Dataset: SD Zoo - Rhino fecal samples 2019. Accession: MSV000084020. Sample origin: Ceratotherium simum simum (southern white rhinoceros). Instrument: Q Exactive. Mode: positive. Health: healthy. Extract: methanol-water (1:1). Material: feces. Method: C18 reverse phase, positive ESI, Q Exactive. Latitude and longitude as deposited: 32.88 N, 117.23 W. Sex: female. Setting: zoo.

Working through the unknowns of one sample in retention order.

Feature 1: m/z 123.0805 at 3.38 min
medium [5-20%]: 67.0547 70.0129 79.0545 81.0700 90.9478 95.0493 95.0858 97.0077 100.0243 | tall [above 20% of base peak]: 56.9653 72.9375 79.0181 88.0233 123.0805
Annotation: Likely formula C8H10O ([M+H]+, ion C8H11O+).

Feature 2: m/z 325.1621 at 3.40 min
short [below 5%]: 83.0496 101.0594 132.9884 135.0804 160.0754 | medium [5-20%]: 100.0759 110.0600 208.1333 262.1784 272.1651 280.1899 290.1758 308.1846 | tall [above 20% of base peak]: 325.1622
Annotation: Ion formula probably C15H26NaO6+. A better scan would help confirm this.

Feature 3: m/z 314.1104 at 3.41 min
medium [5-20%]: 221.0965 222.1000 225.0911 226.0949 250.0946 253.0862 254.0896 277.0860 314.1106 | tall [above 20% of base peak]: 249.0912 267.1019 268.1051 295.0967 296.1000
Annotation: Ion formula probably C18H17O5+. The selected precursor is its M+1 isotope peak.

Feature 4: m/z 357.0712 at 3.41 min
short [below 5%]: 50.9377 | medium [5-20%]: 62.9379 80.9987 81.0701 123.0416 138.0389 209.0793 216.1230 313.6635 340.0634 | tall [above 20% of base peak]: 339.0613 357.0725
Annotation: Mass differences fit H2O to 339.0613. By mass alone: 81.0701 C6H9+.

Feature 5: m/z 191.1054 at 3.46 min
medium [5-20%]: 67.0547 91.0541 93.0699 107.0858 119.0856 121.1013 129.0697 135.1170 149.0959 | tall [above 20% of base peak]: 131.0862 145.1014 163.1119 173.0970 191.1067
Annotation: Mass differences fit C2H2O to 149.0959. By mass alone: 163.1119 C11H15O+, 149.0959 C10H13O+, 145.1014 C11H13+, 135.1170 C10H15+, 129.0697 C10H9+, 121.1013 C9H13+, 119.0856 C9H11+, 107.0858 C8H11+, 93.0699 C7H9+, 91.0541 C7H7+, 67.0547 C5H7+.

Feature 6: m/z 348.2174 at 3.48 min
short [below 5%]: 59.0497 [C3H7O+] 83.0494 [C5H7O+] 118.0652 [C8H8N+] 202.1591 [C14H20N+] 231.1574 249.0908 267.1032 296.1002 | medium [5-20%]: 55.0548 [C4H7+] 101.0598 [C5H9O2+] 248.1649 [C15H22NO2+] 295.0963 | tall [above 20% of base peak]: 230.1543 [C15H20NO+] 348.2174 [C20H30NO4+ (precursor)]
Annotation: Ion formula probably C20H30NO4+.
Structure candidates for C20H30NO4 [M]+, most likely first: O=C(O)CCCCCCCC=Cc1cccc[n+]1CCCCC(=O)O (in silico), p=13% | O=C(O)CCCCCCCC=Cc1ccc[n+](CCCCC(=O)O)c1 (in silico), p=4% | none of these, p=83%

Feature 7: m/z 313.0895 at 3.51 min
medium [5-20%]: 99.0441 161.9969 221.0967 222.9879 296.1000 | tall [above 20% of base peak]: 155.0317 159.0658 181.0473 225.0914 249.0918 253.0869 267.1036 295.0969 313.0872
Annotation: Mass differences fit C5H8O4 to 181.0473. By mass alone: 159.0658 C7H11O4+, 99.0441 C5H7O2+.

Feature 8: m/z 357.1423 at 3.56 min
short [below 5%]: 50.9773 | medium [5-20%]: 65.0879 66.0746 69.0145 168.9985 194.1378 197.0788 [C8H14NaO4+] 235.0764 [C16H11O2+] 326.1199 | tall [above 20% of base peak]: 281.1265 [C15H18N2NaO2+ loss of C2H4O3] 325.1162 [C16H18N2NaO4+ loss of CH4O] 357.1420 [C17H22N2NaO5+ (precursor)]
Annotation: Likely formula C17H22N2O5 ([M+Na]+, ion C17H22N2NaO5+).

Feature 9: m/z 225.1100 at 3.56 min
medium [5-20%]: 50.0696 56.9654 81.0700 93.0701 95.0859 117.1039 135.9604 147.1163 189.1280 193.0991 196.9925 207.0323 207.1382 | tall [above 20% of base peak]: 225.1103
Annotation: Ion formula probably C10H18NaO4+. A better scan would help confirm this.

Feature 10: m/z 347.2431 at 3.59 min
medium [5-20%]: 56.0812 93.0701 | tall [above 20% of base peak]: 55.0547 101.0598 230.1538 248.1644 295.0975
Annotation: Ion formula probably C18H35O6+. A better scan would help confirm this. Much of the strong signal is not assigned to this ion.

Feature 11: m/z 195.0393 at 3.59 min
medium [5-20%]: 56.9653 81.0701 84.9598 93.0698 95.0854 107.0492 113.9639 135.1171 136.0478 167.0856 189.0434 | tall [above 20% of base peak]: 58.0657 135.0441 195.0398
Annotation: Not annotated.

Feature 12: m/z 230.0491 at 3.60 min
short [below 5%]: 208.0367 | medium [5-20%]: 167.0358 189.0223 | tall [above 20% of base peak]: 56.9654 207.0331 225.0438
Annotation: Reads as siloxane background ion.

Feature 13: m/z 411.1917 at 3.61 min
short [below 5%]: 55.8905 | medium [5-20%]: 77.0843 178.0578 216.9712 | tall [above 20% of base peak]: 145.0284 [C9H5O2+] 147.0441 [C9H7O2+ coumaroyl acylium] 177.0549 [C10H9O3+ feruloyl acylium] 235.1441 [C13H19N2O2+ (*NCCCCNC(=O)C=Cc1ccc(O)cc1)] 265.1552 [C14H21N2O3+]
Annotation: Likely COc1cc(C=CC(=O)NCCCCNC(=O)C=Cc2ccc(O)cc2)ccc1O (C23H26N2O5, [M+H]+). Likely class: Cinnamic acids and derivatives.
Structure candidates for C23H26N2O5 [M+H]+, most likely first: COc1cc(C=CC(=O)NCCCCNC(=O)C=Cc2ccc(O)cc2)ccc1O, p=71% | Coumaroyl feruloylputrescine, COc1cc(C=CC(=O)N(CCCCN)C(=O)C=Cc2ccc(O)cc2)ccc1O, p=4% | none of these, p=25%

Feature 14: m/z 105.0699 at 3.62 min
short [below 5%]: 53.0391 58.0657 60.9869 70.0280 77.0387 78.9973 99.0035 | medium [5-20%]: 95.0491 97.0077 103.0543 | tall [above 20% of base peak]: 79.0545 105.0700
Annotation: Composition C8H9+; not identified further.

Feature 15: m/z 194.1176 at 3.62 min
short [below 5%]: 56.9653 107.0492 [C7H7O+ loss of C4H9NO] 136.0474 167.0856 171.0333 | medium [5-20%]: 58.0657 [C3H8N+] 84.9600 189.0430 | tall [above 20% of base peak]: 135.0441 [C8H7O2+ loss of C3H9N] 194.1177 [C11H16NO2+ (precursor)]
Annotation: [M]+ of C11H16NO2; best candidate, uncertain: (4-carboxyphenyl)methyl-trimethylazanium, C[N+](C)(C)Cc1ccc(C(=O)O)cc1.
Structure candidates for C11H16NO2 [M]+, most likely first: (4-carboxyphenyl)methyl-trimethylazanium, C[N+](C)(C)Cc1ccc(C(=O)O)cc1, p=56% | (3-carboxyphenyl)methyl-trimethylazanium, C[N+](C)(C)Cc1cccc(C(=O)O)c1, p=6% | none of these, p=38%

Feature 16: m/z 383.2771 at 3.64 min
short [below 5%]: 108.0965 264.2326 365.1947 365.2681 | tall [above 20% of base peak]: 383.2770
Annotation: Ion formula probably C20H40NaO5+. A better scan would help confirm this.

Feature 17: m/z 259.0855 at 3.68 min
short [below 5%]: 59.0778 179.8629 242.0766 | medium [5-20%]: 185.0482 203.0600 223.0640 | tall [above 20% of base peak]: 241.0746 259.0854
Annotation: Reads as metal adduct ion.

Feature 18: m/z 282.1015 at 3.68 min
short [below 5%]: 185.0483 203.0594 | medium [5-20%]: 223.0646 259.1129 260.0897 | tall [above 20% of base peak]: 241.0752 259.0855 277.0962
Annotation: Reads as metal adduct ion.

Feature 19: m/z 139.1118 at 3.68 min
medium [5-20%]: 55.0548 [C4H7+ loss of C5H8O] 67.0546 [C5H7+ loss of C4H8O] 79.0545 [C6H7+ loss of C3H8O] 83.0493 [C5H7O+ loss of C4H8] 97.0649 [C6H9O+ loss of C3H6] 97.1012 [C7H13+ loss of C2H2O] | tall [above 20% of base peak]: 56.9653 69.0703 [C5H9+ loss of C4H6O] 74.0967 81.0701 [C6H9+ loss of C3H6O] 93.0700 [C7H9+ loss of C2H6O] 95.0856 [C7H11+ loss of C2H4O] 121.1012 [C9H13+ loss of H2O] 139.1118 [C9H15O+ (precursor)]
Annotation: Composition C9H15O+; not identified further.
Structure candidates, most likely first: Trans,cis-2,6-Nonadienal, CCC=CCCC=CC=O as [M+H]+, p=10% | 4-Hydroxynonenal, CCCCCC(O)C=CC=O as [M+H-H2O]+, p=5% | 2-prop-2-enylcyclohexan-1-one, C=CCC1CCCCC1=O as [M+H]+, p=3% | none of these, p=82%

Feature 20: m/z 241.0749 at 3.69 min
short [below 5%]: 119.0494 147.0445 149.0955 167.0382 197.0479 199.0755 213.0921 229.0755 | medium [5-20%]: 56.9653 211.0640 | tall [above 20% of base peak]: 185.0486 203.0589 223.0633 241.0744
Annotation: Mass differences fit H2O to 223.0633, CH2O to 211.0640.

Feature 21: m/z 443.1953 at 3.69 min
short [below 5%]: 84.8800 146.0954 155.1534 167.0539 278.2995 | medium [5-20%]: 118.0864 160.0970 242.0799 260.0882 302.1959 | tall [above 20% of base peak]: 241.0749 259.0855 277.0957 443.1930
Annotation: By mass alone: 160.0970 C7H14NO3+, 118.0864 C5H12NO2+.

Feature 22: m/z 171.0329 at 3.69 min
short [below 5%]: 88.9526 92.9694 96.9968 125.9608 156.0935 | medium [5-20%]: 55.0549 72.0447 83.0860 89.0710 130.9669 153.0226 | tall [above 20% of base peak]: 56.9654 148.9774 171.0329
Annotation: No confident match or formula.

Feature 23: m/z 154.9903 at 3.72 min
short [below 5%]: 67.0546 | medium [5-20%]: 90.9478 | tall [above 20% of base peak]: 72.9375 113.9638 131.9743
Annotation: Reads as inorganic or metal-containing ion.

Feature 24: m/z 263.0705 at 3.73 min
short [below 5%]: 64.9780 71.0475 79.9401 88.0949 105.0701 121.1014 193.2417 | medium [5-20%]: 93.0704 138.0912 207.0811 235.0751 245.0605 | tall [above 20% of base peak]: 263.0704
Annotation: Ion formula probably C17H11O3+.

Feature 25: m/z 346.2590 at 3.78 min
medium [5-20%]: 104.1383 160.1331 [C8H18NO2+] 191.9498 211.1328 346.2593 [C18H36NO5+ (precursor)] | tall [above 20% of base peak]: 60.0449 [C2H6NO+]
Annotation: Ion formula probably C18H36NO5+.

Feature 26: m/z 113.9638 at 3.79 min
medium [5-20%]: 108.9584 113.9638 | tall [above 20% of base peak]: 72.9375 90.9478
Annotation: Probably not a sample metabolite as such: iron adduct ion, FeC2H4NO+.

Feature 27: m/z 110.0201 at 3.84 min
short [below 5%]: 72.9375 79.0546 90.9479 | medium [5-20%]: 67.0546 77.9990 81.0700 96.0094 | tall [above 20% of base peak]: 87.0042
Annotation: Probably not a sample metabolite as such: magnesium adduct ion, MgC2H4N3O+. A better scan would help confirm this.

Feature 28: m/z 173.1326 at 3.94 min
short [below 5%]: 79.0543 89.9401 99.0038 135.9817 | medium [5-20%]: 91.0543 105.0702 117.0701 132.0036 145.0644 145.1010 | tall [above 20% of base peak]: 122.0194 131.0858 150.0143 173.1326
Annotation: Composition C13H17+; not identified further.

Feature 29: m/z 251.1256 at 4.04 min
medium [5-20%]: 52.0033 67.0546 [C5H7+] 79.0548 [C6H7+] 81.0698 [C6H9+] 93.0701 [C7H9+] 133.1014 [C10H13+] 187.1488 193.0835 [C9H14NaO3+ loss of C3H6O] 230.9676 233.1536 | tall [above 20% of base peak]: 251.1255 [C12H20NaO4+ (precursor)]
Annotation: Ion formula probably C12H20NaO4+.
Structure candidates for C12H20O4 [M+Na]+, most likely first: CC(=O)OCC1(C)CC1C1COC(C)(C)O1, p=12% | none of these, p=88%
